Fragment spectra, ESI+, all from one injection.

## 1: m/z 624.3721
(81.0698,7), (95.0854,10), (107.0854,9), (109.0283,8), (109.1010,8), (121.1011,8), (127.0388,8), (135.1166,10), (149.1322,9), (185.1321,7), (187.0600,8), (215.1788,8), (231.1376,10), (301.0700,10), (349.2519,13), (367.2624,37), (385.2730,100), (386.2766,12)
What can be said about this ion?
Low-mass fragments fit 135.1166 C10H15+, 107.0854 C8H11+, 95.0854 C7H11+. Formula candidates: C33H54NO10+ (90% of fragment height). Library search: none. Eluted at 318 s.

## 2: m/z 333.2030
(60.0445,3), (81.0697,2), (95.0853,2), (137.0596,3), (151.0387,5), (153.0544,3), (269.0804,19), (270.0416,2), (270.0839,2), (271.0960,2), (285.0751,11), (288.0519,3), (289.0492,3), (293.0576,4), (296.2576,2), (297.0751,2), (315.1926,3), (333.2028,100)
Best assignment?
Losses from the precursor: H2O to 315.1926. Tentative composition C18H30NaO4+. This scan alone may not settle the call. Eluted at 322 s.

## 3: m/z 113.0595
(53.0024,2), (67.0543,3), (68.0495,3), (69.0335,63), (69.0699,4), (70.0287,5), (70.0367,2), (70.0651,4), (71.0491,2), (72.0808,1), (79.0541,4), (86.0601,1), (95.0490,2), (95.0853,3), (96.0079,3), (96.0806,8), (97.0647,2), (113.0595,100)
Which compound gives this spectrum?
[M+H-H2O]+ of C6H10O3; best candidate, uncertain: (Hydroxyethyl)methacrylate, C=C(C)C(=O)OCCO. Eluted at 309 s.
Ranked candidates for C6H10O3 [M+H-H2O]+: (Hydroxyethyl)methacrylate, C=C(C)C(=O)OCCO (67%); not listed (33%)

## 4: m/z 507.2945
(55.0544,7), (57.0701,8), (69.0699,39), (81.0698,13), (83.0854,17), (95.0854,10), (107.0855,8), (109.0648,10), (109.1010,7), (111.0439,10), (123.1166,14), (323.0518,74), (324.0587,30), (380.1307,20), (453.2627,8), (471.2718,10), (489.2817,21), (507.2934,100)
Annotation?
Losses from the precursor: 3 H2O to 453.2627. Composition C28H43O8+; not identified further. Eluted at 321 s.

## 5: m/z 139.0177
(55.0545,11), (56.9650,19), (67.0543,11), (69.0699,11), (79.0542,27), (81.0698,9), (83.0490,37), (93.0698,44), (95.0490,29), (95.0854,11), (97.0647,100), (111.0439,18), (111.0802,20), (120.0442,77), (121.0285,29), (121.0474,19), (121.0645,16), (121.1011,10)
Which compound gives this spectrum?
Probably not a sample metabolite as such: calcium adduct ion, CaC4H7N2O+. This scan alone may not settle the call. Eluted at 306 s.

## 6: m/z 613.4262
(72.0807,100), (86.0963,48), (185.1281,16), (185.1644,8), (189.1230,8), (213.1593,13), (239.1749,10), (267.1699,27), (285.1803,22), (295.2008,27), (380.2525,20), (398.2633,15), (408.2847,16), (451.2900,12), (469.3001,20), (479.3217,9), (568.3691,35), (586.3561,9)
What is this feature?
Losses from the precursor: C2H7N to 568.3691. [M+NH4]+ of C30H53N5O7; a weak lead is Isariin B, CCCCCCC1CC(=O)NCC(=O)NC(C(C)C)C(=O)NC(CC(C)C)C(=O)NC(C)C(=O)NC(C(C)C)C(=O)O1 or something close to it. Likely class: Peptidomimetics. Eluted at 321 s.
Ranked candidates for C30H53N5O7 [M+NH4]+: Isariin B, CCCCCCC1CC(=O)NCC(=O)NC(C(C)C)C(=O)NC(CC(C)C)C(=O)NC(C)C(=O)NC(C(C)C)C(=O)O1 (9%); CCCCC(C)C1CC(=O)NCC(=O)NC(C(C)C)C(=O)NC(CC(C)C)C(=O)NC(C)C(=O)NC(C(C)C)C(=O)O1 (4%); not listed (87%)

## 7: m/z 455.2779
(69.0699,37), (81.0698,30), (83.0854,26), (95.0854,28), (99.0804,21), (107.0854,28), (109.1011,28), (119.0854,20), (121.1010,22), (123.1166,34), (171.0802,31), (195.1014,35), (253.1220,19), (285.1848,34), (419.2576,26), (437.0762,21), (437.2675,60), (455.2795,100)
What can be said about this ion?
Losses from the precursor: H2O to 437.2675, 2 H2O to 419.2576. Composition C28H39O5+; not identified further. This scan alone may not settle the call. Eluted at 320 s.

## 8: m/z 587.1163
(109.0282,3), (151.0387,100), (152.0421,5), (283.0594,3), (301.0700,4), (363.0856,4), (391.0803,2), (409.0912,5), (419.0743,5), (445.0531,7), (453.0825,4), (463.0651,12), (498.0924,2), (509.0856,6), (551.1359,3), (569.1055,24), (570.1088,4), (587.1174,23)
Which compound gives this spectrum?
Losses from the precursor: H2O to 569.1055. Formula candidates: C30H20N4NaO8+ (93% of fragment height); C29H24NaO12+ (88% of fragment height). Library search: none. Eluted at 306 s.

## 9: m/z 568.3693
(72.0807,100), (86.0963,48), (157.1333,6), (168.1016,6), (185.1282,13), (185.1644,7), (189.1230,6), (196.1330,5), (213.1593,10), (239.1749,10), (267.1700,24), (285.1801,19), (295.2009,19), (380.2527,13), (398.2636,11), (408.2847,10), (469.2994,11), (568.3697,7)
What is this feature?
[M+H]+ of C28H49N5O7; a weak lead is CCCCC1CC(=O)NCC(=O)NC(C(C)C)C(=O)NC(CC(C)C)C(=O)NC(C)C(=O)NC(C(C)C)C(=O)O1 or something close to it. Likely class: Peptidomimetics. Eluted at 321 s.

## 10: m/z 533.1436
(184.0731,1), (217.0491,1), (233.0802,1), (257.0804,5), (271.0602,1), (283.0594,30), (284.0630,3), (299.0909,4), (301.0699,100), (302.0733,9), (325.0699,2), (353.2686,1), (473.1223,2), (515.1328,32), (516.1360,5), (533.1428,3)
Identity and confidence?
Losses from the precursor: H2O to 515.1328. Tentative composition C29H25O10+. Eluted at 315 s.

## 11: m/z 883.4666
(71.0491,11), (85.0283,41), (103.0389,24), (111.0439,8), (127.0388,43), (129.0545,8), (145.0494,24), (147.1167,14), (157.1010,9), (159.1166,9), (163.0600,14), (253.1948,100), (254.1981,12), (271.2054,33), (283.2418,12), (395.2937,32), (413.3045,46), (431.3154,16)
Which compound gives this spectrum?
Tentative composition C45H71O17+. Eluted at 313 s.

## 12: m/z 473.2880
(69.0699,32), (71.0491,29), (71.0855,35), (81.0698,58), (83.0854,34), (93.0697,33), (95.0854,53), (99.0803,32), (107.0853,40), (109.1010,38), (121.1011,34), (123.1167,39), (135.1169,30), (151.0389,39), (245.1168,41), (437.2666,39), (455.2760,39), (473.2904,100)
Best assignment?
Losses from the precursor: 2 H2O to 437.2666. Tentative composition C28H41O6+. Eluted at 317 s.

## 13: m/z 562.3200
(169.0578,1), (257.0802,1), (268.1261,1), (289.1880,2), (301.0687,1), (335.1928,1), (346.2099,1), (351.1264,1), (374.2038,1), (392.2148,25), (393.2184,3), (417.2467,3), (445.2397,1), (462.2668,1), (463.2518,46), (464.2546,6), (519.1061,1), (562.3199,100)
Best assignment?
Ion C26H45N5NaO7+, likely [M+Na]+ of C26H45N5O7; structure open. Likely class: Carboxylic acids and derivatives. Eluted at 309 s.

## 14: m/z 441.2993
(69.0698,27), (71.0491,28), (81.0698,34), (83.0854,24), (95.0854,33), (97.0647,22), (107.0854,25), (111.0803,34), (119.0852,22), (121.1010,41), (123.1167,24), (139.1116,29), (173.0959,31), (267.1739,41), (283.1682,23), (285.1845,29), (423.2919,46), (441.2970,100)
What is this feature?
Tentative composition C28H41O4+. Eluted at 306 s.

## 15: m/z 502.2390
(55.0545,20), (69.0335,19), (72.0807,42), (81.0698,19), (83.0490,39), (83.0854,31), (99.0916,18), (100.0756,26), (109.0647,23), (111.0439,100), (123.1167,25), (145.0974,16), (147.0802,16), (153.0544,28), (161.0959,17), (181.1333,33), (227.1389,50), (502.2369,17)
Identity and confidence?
Low-mass fragments fit 111.0439 C6H7O2+, 83.0490 C5H7O+, 72.0807 C4H10N+. Formula candidates: C22H36N3O10+ (100% of fragment height). Top candidate: [M+H]+ of C22H35N3O10. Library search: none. Eluted at 314 s.

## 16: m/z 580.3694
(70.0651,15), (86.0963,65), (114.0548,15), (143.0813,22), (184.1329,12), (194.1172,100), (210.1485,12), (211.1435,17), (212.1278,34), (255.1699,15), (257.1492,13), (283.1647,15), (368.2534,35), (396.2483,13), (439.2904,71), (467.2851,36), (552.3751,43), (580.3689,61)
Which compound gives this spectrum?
Losses from the precursor: CO to 552.3751. Likely destruxin B2, CC(C)CC1OC(=O)CCNC(=O)C(C)N(C)C(=O)C(C(C)C)N(C)C(=O)C(C(C)C)NC(=O)C2CCCN2C1=O or a close isomer (C29H49N5O7, [M+H]+). Likely class: Peptidomimetics. Eluted at 320 s.

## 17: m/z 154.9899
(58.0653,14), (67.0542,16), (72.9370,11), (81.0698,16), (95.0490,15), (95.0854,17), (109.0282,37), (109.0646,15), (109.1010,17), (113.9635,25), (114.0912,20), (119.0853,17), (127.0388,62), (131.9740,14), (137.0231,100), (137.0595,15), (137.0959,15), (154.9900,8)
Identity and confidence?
Probably not a sample metabolite as such: iron adduct ion, FeC4H7N2O+. This scan alone may not settle the call. Eluted at 322 s.

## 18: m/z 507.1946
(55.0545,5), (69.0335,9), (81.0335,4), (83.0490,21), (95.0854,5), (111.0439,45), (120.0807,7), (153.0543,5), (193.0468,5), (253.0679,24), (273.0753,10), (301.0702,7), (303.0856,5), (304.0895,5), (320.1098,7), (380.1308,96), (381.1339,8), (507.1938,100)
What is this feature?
Low-mass fragments fit 111.0439 C6H7O2+, 83.0490 C5H7O+, 69.0335 C4H5O+. Formula candidates: C22H32N2NaO10+ (88% of fragment height). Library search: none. Eluted at 309 s.

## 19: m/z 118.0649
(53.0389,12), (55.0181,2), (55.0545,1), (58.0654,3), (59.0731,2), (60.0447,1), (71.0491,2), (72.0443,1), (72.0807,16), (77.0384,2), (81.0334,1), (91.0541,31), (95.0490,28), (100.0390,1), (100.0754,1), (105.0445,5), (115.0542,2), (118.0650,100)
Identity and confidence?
Losses from the precursor: HCN to 91.0541. Composition C8H8N+; not identified further. This scan alone may not settle the call. Eluted at 324 s.

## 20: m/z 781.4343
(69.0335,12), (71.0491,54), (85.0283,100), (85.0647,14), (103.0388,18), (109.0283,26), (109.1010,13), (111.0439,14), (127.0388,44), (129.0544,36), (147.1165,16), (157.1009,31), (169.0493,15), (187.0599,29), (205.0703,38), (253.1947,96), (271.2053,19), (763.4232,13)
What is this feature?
Losses from the precursor: H2O to 763.4232. Ion C41H65O14+, likely [M+H]+ of C41H64O14; structure open. Likely class: Steroids and steroid derivatives. Eluted at 310 s.

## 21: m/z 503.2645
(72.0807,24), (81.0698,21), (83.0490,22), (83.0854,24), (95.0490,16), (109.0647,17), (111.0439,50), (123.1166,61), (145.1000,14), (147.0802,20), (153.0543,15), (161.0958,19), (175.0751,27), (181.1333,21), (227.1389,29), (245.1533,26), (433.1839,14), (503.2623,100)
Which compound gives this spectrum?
Tentative composition C28H39O8+. This scan alone may not settle the call. Eluted at 308 s.

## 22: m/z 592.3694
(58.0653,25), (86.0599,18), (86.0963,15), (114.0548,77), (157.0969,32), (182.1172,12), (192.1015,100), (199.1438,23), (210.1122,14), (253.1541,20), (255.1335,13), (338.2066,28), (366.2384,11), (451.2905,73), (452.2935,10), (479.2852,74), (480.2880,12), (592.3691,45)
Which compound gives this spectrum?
Likely Destruxin A4, C=CCC1OC(=O)CCNC(=O)C(C)N(C)C(=O)C(C(C)CC)N(C)C(=O)C(C(C)CC)NC(=O)C2CCCN2C1=O or a close isomer (C30H49N5O7, [M+H]+). Likely class: Peptidomimetics. Eluted at 315 s.

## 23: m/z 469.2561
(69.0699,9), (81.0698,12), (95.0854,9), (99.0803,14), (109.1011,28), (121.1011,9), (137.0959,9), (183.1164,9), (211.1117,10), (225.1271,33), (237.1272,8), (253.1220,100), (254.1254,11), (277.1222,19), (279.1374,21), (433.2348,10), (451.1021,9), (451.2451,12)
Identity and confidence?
Losses from the precursor: H2O to 451.2451, 2 H2O to 433.2348. Tentative composition C28H37O6+. Eluted at 308 s.

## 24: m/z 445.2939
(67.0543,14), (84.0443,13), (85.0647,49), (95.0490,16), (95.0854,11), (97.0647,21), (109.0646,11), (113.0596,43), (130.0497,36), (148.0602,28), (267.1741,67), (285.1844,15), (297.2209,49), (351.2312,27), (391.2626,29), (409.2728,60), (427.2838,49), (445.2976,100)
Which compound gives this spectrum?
Losses from the precursor: H2O to 427.2838, 2 H2O to 409.2728, 3 H2O to 391.2626. Low-mass fragments fit 130.0497 C5H8NO3+, 113.0596 C6H9O2+, 85.0647 C5H9O+. No formula scored well. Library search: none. Eluted at 313 s.

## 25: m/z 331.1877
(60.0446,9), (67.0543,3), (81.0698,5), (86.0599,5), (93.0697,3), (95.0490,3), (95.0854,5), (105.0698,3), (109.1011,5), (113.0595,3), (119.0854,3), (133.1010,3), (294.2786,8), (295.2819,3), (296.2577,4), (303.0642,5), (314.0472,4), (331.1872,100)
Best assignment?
Composition C18H28NaO4+; not identified further. This ion alone may not settle the call. Eluted at 310 s.

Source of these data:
Organism: Alternaria
Mass spectrometer: Q Exactive
Sample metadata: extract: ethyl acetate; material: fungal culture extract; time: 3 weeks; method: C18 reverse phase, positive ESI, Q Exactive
Data set: Chemical and Genetic Fungal Diversity
MassIVE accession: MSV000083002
